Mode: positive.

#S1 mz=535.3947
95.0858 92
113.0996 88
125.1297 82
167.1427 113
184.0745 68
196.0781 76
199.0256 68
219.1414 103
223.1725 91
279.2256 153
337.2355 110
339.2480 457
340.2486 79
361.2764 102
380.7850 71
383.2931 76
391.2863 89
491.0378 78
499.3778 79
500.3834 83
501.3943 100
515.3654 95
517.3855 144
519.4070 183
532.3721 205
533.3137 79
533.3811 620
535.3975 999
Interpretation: Low-mass fragments fit 167.1427 C11H19O+, 95.0858 C7H11+. Observed at 5.2 min.

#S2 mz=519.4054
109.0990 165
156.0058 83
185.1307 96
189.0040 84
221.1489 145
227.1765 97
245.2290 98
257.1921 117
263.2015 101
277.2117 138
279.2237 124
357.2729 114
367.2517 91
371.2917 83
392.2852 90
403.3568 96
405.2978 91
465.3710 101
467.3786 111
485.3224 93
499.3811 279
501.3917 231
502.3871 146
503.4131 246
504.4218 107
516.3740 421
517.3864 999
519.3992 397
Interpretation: Best ion formula, uncertain: C32H55O5+. A better scan would help confirm this. Observed at 5.2 min.

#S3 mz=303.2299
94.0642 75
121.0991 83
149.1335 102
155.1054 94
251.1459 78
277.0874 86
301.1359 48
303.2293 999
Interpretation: Ion formula C18H32NaO2+; adduct and structure open. This ion alone may not settle the call. Observed at 5.3 min.

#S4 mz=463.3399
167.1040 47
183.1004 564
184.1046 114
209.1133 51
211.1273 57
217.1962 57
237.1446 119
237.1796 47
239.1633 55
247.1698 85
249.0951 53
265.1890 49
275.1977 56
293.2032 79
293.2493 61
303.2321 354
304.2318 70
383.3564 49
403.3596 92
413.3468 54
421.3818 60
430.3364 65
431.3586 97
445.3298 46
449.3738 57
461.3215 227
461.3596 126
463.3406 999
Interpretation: Best ion formula, uncertain: C28H47O5+. A better scan would help confirm this. Observed at 5.3 min.

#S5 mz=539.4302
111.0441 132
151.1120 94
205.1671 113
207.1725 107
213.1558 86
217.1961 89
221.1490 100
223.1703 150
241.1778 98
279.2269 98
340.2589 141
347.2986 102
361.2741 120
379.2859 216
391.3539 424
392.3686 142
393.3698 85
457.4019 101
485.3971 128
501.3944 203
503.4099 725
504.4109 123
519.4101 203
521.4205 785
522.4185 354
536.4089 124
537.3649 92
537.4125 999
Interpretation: Best ion formula, uncertain: C32H59O6+. A better scan would help confirm this. Observed at 5.4 min.

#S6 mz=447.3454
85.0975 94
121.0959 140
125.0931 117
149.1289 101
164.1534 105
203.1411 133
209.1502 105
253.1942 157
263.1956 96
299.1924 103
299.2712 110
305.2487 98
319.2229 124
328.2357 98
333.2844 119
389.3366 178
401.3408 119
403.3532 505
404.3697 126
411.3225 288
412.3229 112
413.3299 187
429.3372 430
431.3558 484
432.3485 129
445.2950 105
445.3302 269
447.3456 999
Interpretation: Main product ions: 401.3408 C27H45O2+, 299.2712 C22H35+. Best ion formula, uncertain: C28H47O4+. Observed at 5.4 min.

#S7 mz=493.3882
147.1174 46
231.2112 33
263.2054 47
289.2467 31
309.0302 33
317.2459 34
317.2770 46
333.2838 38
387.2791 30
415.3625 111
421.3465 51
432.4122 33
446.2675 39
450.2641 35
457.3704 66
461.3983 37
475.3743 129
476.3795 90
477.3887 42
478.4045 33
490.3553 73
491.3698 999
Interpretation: Peaks explained: 421.3465 C30H45O+, 147.1174 C11H15+. Best ion formula, uncertain: C30H53O5+. Observed at 5.4 min.

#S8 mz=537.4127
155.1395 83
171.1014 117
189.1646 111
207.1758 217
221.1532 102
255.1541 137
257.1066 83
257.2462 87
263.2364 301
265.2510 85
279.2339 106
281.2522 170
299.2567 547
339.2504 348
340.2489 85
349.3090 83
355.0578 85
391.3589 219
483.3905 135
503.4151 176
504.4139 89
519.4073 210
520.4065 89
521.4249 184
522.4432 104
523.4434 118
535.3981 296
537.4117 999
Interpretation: Best ion formula, uncertain: C30H58NaO6+. This ion alone may not settle the call. Observed at 5.5 min.

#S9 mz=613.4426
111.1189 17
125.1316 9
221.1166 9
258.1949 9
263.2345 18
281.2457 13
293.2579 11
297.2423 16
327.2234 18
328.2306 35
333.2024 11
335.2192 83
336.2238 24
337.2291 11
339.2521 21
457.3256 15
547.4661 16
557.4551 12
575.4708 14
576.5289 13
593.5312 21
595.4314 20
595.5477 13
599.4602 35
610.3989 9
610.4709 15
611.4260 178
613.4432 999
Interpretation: Fragment formulas: 595.4314 C36H60NaO5+, 339.2521 C20H35O4+, 297.2423 C18H33O3+, 263.2345 C16H32NaO+. Best ion formula, uncertain: C36H62NaO6+. Observed at 5.5 min.

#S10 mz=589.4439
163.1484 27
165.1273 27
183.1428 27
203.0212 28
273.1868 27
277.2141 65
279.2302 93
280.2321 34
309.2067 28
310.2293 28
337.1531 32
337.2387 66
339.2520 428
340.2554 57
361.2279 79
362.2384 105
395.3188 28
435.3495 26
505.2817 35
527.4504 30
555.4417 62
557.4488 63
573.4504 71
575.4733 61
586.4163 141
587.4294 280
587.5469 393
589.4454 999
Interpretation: Fragment formulas: 339.2520 C20H35O4+, 279.2302 C18H31O2+, 165.1273 C11H17O+, 163.1484 C12H19+. Best ion formula, uncertain: C34H62NaO6+. Observed at 5.5 min.

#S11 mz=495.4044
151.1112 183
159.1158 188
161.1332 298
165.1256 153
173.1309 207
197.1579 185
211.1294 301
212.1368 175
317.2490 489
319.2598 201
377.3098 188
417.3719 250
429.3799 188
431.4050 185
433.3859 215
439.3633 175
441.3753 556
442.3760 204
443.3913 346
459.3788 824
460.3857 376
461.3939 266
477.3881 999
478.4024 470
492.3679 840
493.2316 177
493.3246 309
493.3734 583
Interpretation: Main product ions: 417.3719 C28H49O2+, 159.1158 C12H15+, 151.1112 C10H15O+. Best ion formula, uncertain: C30H55O5+. Some main peaks are unassigned, so the spectrum may be mixed. Observed at 5.5 min.

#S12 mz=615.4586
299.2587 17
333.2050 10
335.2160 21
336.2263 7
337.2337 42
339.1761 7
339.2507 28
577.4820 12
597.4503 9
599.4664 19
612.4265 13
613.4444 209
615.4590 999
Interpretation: Assigned ions: 337.2337 C18H34NaO4+, 333.2050 C20H29O4+. C36H64NaO6+; most likely C36H64O6 as [M+Na]+. No structure assigned. Observed at 5.5 min.

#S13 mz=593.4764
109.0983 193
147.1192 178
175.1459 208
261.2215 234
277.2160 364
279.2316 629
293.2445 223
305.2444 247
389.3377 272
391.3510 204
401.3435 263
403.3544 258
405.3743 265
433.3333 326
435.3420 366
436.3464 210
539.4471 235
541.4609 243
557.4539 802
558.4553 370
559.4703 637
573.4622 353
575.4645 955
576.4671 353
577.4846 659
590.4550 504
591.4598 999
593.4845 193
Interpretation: Fragments: 575.4645 C36H63O5+, 557.4539 C36H61O4+, 279.2316 C18H31O2+. Ion formula C36H65O6+; adduct and structure open. Observed at 5.6 min.

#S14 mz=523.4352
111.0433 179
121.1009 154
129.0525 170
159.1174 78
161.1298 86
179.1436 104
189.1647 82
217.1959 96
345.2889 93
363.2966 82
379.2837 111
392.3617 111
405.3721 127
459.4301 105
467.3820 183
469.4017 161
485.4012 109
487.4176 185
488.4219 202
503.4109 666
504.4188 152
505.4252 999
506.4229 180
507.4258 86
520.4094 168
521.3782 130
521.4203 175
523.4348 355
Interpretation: Peaks explained: 505.4252 C32H57O4+, 469.4017 C32H53O2+, 121.1009 C9H13+, 111.0433 C6H7O2+. Best ion formula, uncertain: C32H59O5+. Observed at 5.6 min.

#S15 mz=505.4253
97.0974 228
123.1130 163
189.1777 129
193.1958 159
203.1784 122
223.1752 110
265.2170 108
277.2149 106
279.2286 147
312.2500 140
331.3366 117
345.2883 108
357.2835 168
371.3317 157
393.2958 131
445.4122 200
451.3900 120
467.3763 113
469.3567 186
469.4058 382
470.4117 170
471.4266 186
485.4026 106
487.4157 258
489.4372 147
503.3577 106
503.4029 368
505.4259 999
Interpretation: Best ion formula, uncertain: C32H57O4+. A better scan would help confirm this. Observed at 5.6 min.

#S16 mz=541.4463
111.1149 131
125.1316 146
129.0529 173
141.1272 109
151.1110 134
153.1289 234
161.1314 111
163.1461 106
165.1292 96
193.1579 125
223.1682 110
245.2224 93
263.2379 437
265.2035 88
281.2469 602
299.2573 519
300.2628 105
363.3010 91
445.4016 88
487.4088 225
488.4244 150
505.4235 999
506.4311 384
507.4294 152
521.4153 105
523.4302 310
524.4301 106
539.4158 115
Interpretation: Peaks explained: 505.4235 C32H57O4+, 299.2573 C18H35O3+, 281.2469 C18H33O2+, 193.1579 C13H21O+, 151.1110 C10H15O+, 125.1316 C9H17+. C32H61O6+; most likely C32H60O6 as [M+H]+. No structure assigned. Confidence 0.71. Observed at 5.6 min.

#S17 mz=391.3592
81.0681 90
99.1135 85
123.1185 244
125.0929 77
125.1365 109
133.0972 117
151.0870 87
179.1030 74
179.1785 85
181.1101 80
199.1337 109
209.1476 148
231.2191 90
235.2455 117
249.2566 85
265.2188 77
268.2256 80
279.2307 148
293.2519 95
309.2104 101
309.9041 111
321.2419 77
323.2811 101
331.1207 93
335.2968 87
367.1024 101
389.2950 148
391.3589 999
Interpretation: Mass differences fit C4H8 to 335.2968. Low-mass fragments fit 133.0972 C5H13N2O2+. Observed at 5.6 min.

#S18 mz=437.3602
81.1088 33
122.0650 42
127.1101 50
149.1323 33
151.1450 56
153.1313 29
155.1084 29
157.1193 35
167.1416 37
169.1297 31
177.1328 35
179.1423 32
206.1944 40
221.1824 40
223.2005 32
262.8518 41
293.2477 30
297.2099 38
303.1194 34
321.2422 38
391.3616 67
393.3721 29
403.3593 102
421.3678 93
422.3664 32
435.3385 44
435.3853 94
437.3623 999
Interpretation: Best ion formula, uncertain: C27H49O4+. A better scan would help confirm this. Observed at 5.7 min.

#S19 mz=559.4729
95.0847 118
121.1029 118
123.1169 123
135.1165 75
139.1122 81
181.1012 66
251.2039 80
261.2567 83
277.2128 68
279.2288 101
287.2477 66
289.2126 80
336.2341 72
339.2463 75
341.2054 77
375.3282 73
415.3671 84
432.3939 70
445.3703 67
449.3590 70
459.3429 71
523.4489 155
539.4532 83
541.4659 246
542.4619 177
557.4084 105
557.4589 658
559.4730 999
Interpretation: Best ion formula, uncertain: C36H63O4+. A better scan would help confirm this. Observed at 5.7 min.

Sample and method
Sample origin: Homo sapiens
Instrument: maXis
Project: DrugMetabolism
Tags: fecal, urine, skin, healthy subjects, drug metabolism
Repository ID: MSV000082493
